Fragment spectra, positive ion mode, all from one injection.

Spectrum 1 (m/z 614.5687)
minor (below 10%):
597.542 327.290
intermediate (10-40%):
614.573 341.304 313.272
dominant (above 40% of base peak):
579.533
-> Ion C37H76NO5+, likely [M+NH4]+ of C37H72O5; structure open. Class: Glycerolipids. tR 510 s.
Peak formulas, by exact mass: 614.573 C37H76NO5+ precursor; 579.533 C37H71O4+ (H2O + NH3 lost); 341.304 C21H41O3+; 313.272 C19H37O3+

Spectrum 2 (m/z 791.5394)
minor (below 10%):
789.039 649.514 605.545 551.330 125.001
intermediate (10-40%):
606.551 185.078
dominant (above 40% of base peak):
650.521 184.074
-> Ion formula probably C45H77NO8P+. The selected precursor is its M+1 isotope peak. tR 388 s.

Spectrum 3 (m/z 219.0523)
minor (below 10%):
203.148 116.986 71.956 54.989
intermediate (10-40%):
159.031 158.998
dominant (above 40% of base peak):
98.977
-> Reads as metal adduct ion. tR 450 s.

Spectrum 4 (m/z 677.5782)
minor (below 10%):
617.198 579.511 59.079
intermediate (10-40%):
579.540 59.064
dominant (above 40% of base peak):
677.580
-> Ion formula probably C41H77N2O5+. Another ion of the same compound would help confirm this. tR 465 s.
Peak formulas, by exact mass: 677.580 C41H77N2O5+ precursor; 579.540 C40H69NO+•

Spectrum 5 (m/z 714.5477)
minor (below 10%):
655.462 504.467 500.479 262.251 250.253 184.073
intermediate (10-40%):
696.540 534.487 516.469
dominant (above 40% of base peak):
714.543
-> Mass differences fit H2O to 696.540, C6H12O6 to 534.487. Candidate ion formulas, none certain: C38H77NNaO9+ 0.28. tR 329 s.

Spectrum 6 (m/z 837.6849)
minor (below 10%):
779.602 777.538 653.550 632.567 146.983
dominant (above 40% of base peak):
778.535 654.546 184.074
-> Likely the lipid SM 44:4;O2 (C49H93N2O6P, [M+H]+). tR 451 s.
Peak formulas, by exact mass: 779.602 C45H84N2O6P+ (C4H10 lost); 184.074 C5H15NO4P+; 146.983 C4H4O4P+

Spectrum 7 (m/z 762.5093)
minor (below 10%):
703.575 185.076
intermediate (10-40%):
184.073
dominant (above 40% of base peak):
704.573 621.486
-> Composition C43H73NO8P+; not identified further. tR 348 s.

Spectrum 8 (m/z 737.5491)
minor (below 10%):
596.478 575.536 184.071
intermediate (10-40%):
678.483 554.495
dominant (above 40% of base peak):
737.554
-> Likely the lipid SM 35:2;O2 (C40H79N2O6P, [M+Na]+). tR 345 s.
Peak formulas, by exact mass: 737.554 C40H79N2NaO6P+ precursor; 678.483 C37H70NNaO6P+ (C3H9N lost)

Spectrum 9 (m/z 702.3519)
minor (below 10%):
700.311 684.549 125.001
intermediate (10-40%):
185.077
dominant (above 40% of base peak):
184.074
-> Candidate ion formulas, none certain: C41H47F3N3O4+ 0.84. Top candidate: [M+H]+ of C41H46F3N3O4. tR 324 s.

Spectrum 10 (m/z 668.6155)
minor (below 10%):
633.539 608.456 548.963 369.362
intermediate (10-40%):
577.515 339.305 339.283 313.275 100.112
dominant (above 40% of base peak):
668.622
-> Composition C41H82NO5+; not identified further. tR 479 s.

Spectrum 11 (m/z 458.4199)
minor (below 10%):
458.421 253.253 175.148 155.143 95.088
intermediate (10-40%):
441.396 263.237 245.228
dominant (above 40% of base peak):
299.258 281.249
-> Ion formula probably C27H56NO4+. Much of the strong signal is not assigned to this ion. tR 289 s.

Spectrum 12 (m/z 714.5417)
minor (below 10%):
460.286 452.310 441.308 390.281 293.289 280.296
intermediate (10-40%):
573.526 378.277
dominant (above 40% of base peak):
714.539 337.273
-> Ion formula probably C40H77NO7P+. tR 419 s.
Peak formulas, by exact mass: 714.539 C40H77NO7P+ precursor; 573.526 C38H69O3+; 460.286 C23H43NO6P+; 337.273 C21H37O3+

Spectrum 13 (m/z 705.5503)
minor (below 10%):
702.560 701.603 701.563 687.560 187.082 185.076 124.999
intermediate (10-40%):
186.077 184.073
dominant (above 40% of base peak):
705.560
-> A weak lead: SM 33:1;O3, C38H77N2O7P, [M+H]+. tR 319 s.
Peak formulas, by exact mass: 705.560 C38H78N2O7P+ precursor; 184.073 C5H15NO4P+

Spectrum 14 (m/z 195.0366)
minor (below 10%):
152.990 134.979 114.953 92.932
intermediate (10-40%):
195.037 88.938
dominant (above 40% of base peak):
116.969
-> Reads as inorganic or metal-containing ion. tR 494 s.

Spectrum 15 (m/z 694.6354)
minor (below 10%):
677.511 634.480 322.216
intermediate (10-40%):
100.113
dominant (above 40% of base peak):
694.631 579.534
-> Ion formula probably C43H84NO5+. tR 484 s.
Peak formulas, by exact mass: 694.631 C43H84NO5+ precursor; 579.534 C37H71O4+

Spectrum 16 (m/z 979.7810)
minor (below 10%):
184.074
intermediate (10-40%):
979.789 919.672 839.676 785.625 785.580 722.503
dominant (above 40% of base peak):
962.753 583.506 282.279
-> Ion C57H108N2O8P+, likely [M+NH4]+ of C57H104NO8P; structure open. Class: Glycerophospholipids. tR 500 s.
Candidates for C57H104NO8P [M+NH4]+, with the chance of each: 23% CCC=CCC=CCC=CCC=CCC=CCCCCCCCCCCCCCCCCCCCC(=O)OCC(O)COP(=O)(O)OCCNC(=O)CCCCCCCCCCCCCCC; 15% CCCCCC=CCC=CCC=CCC=CCC=CCCC(=O)OC(COCCCCCCCCCCCCCC)COP(=O)(O)OCCNC(=O)CCCCCCCCCCCCCCC; 6% CCC=CCC=CCC=CCC=CCC=CCCCC(=O)OC(COCCCCCCCCCCCCCCCC)COP(=O)(O)OCCNC(=O)CCCCCCCCCCCCCCC; 4% CCC=CCC=CCC=CCC=CCCCCC(=O)OC(COCCCCCCCCCCC=CCCCCCC)COP(=O)(O)OCCNC(=O)CCCCCCCCCCCCCCC; 52% other
Peak formulas, by exact mass: 979.789 C57H108N2O8P+ precursor; 962.753 C57H105NO8P+ (NH3 lost); 839.676 C49H94NO7P+•; 785.580 C43H82N2O8P+; 722.503 C40H71N2O7P+•; 282.279 C18H36NO+; 184.074 C5H15NO4P+

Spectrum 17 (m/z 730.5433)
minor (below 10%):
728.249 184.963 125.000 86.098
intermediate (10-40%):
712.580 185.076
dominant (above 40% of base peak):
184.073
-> Ion formula probably C40H77NO8P+. Class: Glycerophospholipids. tR 364 s.
Peak formulas, by exact mass: 184.073 C5H15NO4P+; 125.000 C2H6O4P+

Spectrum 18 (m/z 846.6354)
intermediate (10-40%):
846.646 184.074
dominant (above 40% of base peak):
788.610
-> Ion C50H89NO7P+, likely [M+H]+ of C50H88NO7P; structure open. tR 436 s.
Peak formulas, by exact mass: 846.646 C50H89NO7P+ precursor; 788.610 C48H85O6P+•; 184.074 C5H15NO4P+

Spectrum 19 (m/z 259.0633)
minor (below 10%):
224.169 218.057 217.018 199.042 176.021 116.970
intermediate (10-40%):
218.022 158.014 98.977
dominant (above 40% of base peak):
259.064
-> Reads as iron adduct ion (FeC13H17NO+). tR 494 s.

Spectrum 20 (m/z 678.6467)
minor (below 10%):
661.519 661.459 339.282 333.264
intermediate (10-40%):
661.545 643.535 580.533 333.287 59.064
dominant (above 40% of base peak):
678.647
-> Reads as inorganic or metal-containing ion. A better scan would help confirm this. tR 495 s.

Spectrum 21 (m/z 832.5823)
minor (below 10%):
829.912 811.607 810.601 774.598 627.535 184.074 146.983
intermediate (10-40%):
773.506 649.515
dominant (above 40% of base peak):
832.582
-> Ion C46H84NNaO8P+, likely [M+Na]+ of C46H84NO8P; structure open. tR 415 s.
Peak formulas, by exact mass: 832.582 C46H84NNaO8P+ precursor; 773.506 C43H75NaO8P+ (C3H9N lost); 146.983 C2H5NaO4P+

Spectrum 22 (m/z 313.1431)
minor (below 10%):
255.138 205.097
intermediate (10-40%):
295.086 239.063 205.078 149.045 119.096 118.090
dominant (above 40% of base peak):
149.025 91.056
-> Composition C19H21O4+; not identified further. A better scan would help confirm this. tR 307 s.

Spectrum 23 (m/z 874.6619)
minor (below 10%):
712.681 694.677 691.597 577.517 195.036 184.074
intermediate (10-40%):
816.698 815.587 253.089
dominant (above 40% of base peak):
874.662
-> Ion formula probably C50H94NNaO7P+. tR 508 s.

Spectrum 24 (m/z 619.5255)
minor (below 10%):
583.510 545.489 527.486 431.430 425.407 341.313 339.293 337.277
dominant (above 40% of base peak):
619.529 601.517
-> Ion formula probably C39H71O5+. tR 470 s.
Peak formulas, by exact mass: 619.529 C39H71O5+ precursor; 601.517 C39H69O4+ (H2O lost); 527.486 C36H63O2+ (C3H8O3 lost); 337.277 C21H37O3+

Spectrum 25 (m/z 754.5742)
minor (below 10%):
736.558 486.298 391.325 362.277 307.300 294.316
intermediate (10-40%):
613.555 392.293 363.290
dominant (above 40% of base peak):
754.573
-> A weak lead: PE O-38:4, C43H80NO7P, [M+H]+. tR 456 s.
Peak formulas, by exact mass: 754.573 C43H81NO7P+ precursor; 613.555 C41H73O3+; 486.298 C25H45NO6P+; 363.290 C23H39O3+

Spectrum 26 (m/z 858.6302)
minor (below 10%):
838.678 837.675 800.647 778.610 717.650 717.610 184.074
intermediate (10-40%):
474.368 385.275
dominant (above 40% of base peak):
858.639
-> Mass differences fit C2H8NO4P to 717.610. tR 498 s.

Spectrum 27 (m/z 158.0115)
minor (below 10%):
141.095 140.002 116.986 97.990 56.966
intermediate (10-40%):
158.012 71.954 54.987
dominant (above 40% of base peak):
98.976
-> Reads as inorganic or metal-containing ion. tR 315 s.

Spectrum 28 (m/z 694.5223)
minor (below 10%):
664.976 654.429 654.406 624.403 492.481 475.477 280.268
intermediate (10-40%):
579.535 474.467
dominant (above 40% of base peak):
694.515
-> Candidate ion formulas, none certain: C40H72NO8+ 0.20. tR 311 s.

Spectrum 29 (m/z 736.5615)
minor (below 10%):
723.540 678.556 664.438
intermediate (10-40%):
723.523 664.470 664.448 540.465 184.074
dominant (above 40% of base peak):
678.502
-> Candidate ion formulas, none certain: C43H79NO6P+ 0.31. tR 319 s.

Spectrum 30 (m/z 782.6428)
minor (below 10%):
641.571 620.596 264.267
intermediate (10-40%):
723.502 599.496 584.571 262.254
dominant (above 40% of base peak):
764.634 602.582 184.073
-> Mass differences fit H2O to 764.634, C6H12O6 to 602.582. tR 451 s.

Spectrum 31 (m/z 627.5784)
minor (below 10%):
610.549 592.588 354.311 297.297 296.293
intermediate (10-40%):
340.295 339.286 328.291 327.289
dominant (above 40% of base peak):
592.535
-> Ion formula probably C38H76NO5+. The selected precursor is its M+1 isotope peak. tR 495 s.

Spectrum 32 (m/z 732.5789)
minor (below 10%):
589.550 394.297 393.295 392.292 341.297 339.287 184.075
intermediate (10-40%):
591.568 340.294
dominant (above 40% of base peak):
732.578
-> Ion formula probably C41H81NO7P+. The selected precursor is its M+2 isotope peak. tR 466 s.

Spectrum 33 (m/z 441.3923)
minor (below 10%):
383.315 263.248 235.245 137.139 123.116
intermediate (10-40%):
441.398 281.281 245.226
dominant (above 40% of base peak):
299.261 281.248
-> Ion formula probably C27H53O4+. tR 289 s.
Candidates for C27H52O4 [M+H]+, with the chance of each: 40% CC(C)CCCOC(C)(C)OCCCC(=O)CCCCCCCCCCC(=O)C(C)C; 7% CCCCCCOC1(CC)C(C)(OC2CCCCC2)CCCC1(OCCC)OC(C)C; 53% other
Peak formulas, by exact mass: 441.398 C27H53O4+ precursor; 383.315 C23H43O4+ (C4H10 lost); 299.261 C18H35O3+; 281.248 C18H33O2+; 123.116 C9H15+

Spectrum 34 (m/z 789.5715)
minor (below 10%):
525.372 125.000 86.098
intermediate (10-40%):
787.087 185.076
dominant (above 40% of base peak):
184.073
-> Ion formula probably C42H82N2O9P+. tR 441 s.
Peak formulas, by exact mass: 184.073 C5H15NO4P+; 125.000 C2H6O4P+

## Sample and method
Species: Homo sapiens
Sample metadata: treatment: electroconvulsive therapy; method: QTOF positive mode; clinical group: treatment-resistant depression; material: blood plasma; time: baseline before first ECT
Study: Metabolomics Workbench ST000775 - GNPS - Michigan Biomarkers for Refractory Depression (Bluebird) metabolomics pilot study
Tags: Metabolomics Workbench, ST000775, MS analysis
